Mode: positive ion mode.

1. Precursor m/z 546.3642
strong (>30%): 143.1066 [C8H15O2+]
medium (5-30%): 303.2317 121.1013 [C9H13+] 125.0962 [C8H13O+] 163.1116 [C11H15O+]
weak (<5%): 135.1168 [C10H15+] 167.1067 [C10H15O2+] 107.0859 [C8H11+] 321.2419 123.1169
Interpretation: Ion formula probably C28H52NO9+. Eluted at 5.7 min.

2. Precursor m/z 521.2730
strong (>30%): 521.2717 [C26H42NaO9+ precursor]
medium (5-30%): 343.2250 [C20H32NaO3+] 345.2394 [C20H34NaO3+] 334.2071
weak (<5%): 422.1781 361.2349 [C20H34NaO4+] 449.4380 137.0379 103.9724 252.9439 205.8751 54.0152 70.9162 51.0474 59.0566 59.0716
Interpretation: Likely formula C26H42O9 ([M+Na]+, ion C26H42NaO9+). A better scan would help confirm this. Eluted at 5.6 min.

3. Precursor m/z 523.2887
strong (>30%): 523.2878 [C26H44NaO9+ precursor]
medium (5-30%): 345.2390 [C20H34NaO3+] 347.2550 [C20H36NaO3+]
weak (<5%): 439.4810 397.4046 430.4442 196.8003 405.9029 163.1364
Interpretation: Likely formula C26H44O9 ([M+Na]+, ion C26H44NaO9+). A better scan would help confirm this. Eluted at 5.5 min.

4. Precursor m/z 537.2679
strong (>30%): 537.2676 [C26H42NaO10+ precursor]
medium (5-30%): 359.2188 [C20H32NaO4+] 361.2350 [C20H34NaO4+] 345.0805 377.2275
weak (<5%): 203.9969 123.9201 533.0258 139.1224
Interpretation: Ion formula probably C26H42NaO10+. Eluted at 5.5 min.

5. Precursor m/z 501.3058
strong (>30%): 143.1068 [C8H15O2+] 121.1015 [C9H13+]
medium (5-30%): 125.0962 [C8H13O+] 163.1116 [C11H15O+] 303.2321 [C20H31O2+] 135.1165 [C10H15+] 167.1061 [C10H15O2+] 107.0859 [C8H11+] 262.9662 185.8220
Interpretation: Likely formula C26H44O9 ([M+H]+, ion C26H45O9+). Eluted at 5.7 min.

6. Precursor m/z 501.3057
strong (>30%): 143.1066 [C8H15O2+]
medium (5-30%): 121.1013 [C9H13+] 125.0961 [C8H13O+] 163.1118 [C11H15O+] 135.1166 [C10H15+] 303.2315 [C20H31O2+] 107.0858 [C8H11+] 334.2407 334.2064 167.1064 [C10H15O2+]
weak (<5%): 287.7427 139.1118 [C9H15O+] 82.9197 71.0497 187.8979 119.0862 95.0861 162.1092
Interpretation: Likely formula C26H44O9 ([M+H]+, ion C26H45O9+). Eluted at 5.7 min.

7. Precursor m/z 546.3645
strong (>30%): 143.1066 [C8H15O2+]
medium (5-30%): 303.2314 125.0960 [C8H13O+] 121.1013 [C9H13+] 163.1116 [C11H15O+] 135.1166 [C10H15+]
weak (<5%): 167.1068 [C10H15O2+] 107.0859 321.2428 123.1170 334.2022 546.3628 [C28H52NO9+ precursor]
Interpretation: Ion formula probably C28H52NO9+. Eluted at 5.7 min.

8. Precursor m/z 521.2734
strong (>30%): 521.2718 [C26H42NaO9+ precursor] 343.2249 [C20H32NaO3+] 345.2396 [C20H34NaO3+]
medium (5-30%): 334.2436 361.2333 334.2012
weak (<5%): 82.9232 470.8207 208.9112 274.2165 168.8605
Interpretation: Likely formula C26H42O9 ([M+Na]+, ion C26H42NaO9+). A better scan would help confirm this. Eluted at 5.6 min.

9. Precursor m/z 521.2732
strong (>30%): 521.2720 [C26H42NaO9+ precursor] 345.2398 [C20H34NaO3+] 343.2241 [C20H32NaO3+]
weak (<5%): 361.2341 [C20H34NaO4+] 334.2257 334.1877 345.2826 334.2834 379.4574 82.9206 271.1284 58.9280
Interpretation: Ion formula probably C26H42NaO9+. Eluted at 5.6 min.

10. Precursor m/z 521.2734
strong (>30%): 521.2720 [C26H42NaO9+ precursor] 343.2238 [C20H32NaO3+] 345.2401 [C20H34NaO3+]
medium (5-30%): 334.2439 361.2353 [C20H34NaO4+]
weak (<5%): 82.9211 422.1449 208.0821 422.2009 73.0878 76.9925
Interpretation: Ion formula probably C26H42NaO9+. Eluted at 5.6 min.

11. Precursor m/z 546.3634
strong (>30%): 143.1066 [C8H15O2+]
medium (5-30%): 303.2315 125.0962 [C8H13O+] 121.1013 [C9H13+] 163.1115 [C11H15O+]
weak (<5%): 135.1166 [C10H15+] 167.1065 [C10H15O2+] 107.0857 321.2411 546.3637 [C28H52NO9+ precursor] 123.1170
Interpretation: Ion formula probably C28H52NO9+. Eluted at 5.7 min.

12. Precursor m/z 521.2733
strong (>30%): 521.2715 [C26H42NaO9+ precursor] 343.2240 [C20H32NaO3+] 345.2405 [C20H34NaO3+]
medium (5-30%): 361.2347 [C20H34NaO4+] 334.2498
weak (<5%): 334.2086 422.1488 493.8203 378.0271 184.0449 80.0818
Interpretation: Ion formula probably C26H42NaO9+. Eluted at 5.6 min.

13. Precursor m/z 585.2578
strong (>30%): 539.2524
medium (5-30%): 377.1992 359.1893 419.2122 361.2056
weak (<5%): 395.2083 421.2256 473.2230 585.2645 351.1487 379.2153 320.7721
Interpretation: Ion formula probably C28H41O13+. Another ion of the same compound would help confirm this. Eluted at 5.7 min.

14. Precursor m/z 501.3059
strong (>30%): 143.1067 [C8H15O2+]
medium (5-30%): 121.1013 [C9H13+] 125.0963 [C8H13O+] 303.2320 [C20H31O2+] 163.1117 [C11H15O+] 107.0858 [C8H11+] 135.1168 [C10H15+] 167.1064 [C10H15O2+]
weak (<5%): 93.0703 [C7H9+] 123.1169 71.0499 334.2460 119.0858 81.0704 334.2114
Interpretation: Likely formula C26H44O9 ([M+H]+, ion C26H45O9+). Eluted at 5.7 min.

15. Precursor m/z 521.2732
strong (>30%): 521.2722 [C26H42NaO9+ precursor] 343.2240 [C20H32NaO3+] 345.2398 [C20H34NaO3+]
medium (5-30%): 361.2350 [C20H34NaO4+]
weak (<5%): 207.0981 505.3012 181.1432 289.7986 52.0427
Interpretation: Ion formula probably C26H42NaO9+. Eluted at 5.6 min.

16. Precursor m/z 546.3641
strong (>30%): 143.1067 [C8H15O2+]
medium (5-30%): 121.1013 [C9H13+] 163.1119 [C11H15O+] 303.2317 125.0962 [C8H13O+] 334.2667 [C25H34+•] 334.2247 167.1062 [C10H15O2+] 135.1167 [C10H15+] 82.9175 422.1671 107.0854 [C8H11+]
weak (<5%): 290.6879 152.1130
Interpretation: Ion formula probably C28H52NO9+. Eluted at 5.7 min.

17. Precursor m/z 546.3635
strong (>30%): 143.1066 [C8H15O2+]
medium (5-30%): 303.2315 121.1013 [C9H13+] 163.1117 [C11H15O+] 125.0961 [C8H13O+] 167.1066 [C10H15O2+] 135.1168 [C10H15+]
weak (<5%): 107.0856 [C8H11+] 321.2429 [C20H33O3+] 139.1120 185.1173 123.1171 119.0861 93.0705
Interpretation: Ion formula probably C28H52NO9+. Eluted at 5.7 min.

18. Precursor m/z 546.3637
strong (>30%): 143.1066 [C8H15O2+] 303.2315 121.1013 [C9H13+]
medium (5-30%): 163.1116 [C11H15O+] 125.0962 [C8H13O+] 135.1167 [C10H15+] 167.1066 [C10H15O2+] 107.0856 [C8H11+] 321.2420 [C20H33O3+]
weak (<5%): 185.1170 123.1168 334.2410 119.0858 93.0703 139.1116 141.1270 71.0498
Interpretation: Ion formula probably C28H52NO9+. Eluted at 5.7 min.

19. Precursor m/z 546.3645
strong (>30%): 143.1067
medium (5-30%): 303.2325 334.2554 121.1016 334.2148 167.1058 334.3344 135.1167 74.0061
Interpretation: Low-mass fragments fit 135.1167 C10H15+, 121.1016 C9H13+. Eluted at 5.8 min.

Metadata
Organism or sample type: Symphytum officinale
Instrument: Orbitrap Fusion
Material: flower
Setting: botanical garden, adult live plants
Project: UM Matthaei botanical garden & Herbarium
Tags: Plant peptides
